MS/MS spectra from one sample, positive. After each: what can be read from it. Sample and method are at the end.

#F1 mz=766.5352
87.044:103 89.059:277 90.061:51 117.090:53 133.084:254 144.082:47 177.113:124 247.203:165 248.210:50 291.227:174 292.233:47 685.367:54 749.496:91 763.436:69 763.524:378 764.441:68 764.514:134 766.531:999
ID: Best ion formula, uncertain: C39H76NO13+. A better scan would help confirm this. RT = 384 s

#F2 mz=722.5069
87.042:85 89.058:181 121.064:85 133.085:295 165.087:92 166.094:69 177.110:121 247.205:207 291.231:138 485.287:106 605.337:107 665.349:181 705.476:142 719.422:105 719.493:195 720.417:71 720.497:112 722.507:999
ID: Composition C37H72NO12+; not identified further. A better scan would help confirm this. RT = 384 s

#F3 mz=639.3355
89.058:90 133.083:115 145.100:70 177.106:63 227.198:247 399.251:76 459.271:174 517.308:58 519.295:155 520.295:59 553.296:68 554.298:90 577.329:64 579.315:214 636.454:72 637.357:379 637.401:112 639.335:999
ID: Best ion formula, uncertain: C31H52NaO12+. A better scan would help confirm this. RT = 384 s

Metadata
Sample origin: Homo sapiens
Mass spectrometer: maXis impact HD
This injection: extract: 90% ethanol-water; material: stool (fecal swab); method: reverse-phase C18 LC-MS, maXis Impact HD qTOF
Title: American Gut Phase 1 - Metabolomics
Accession: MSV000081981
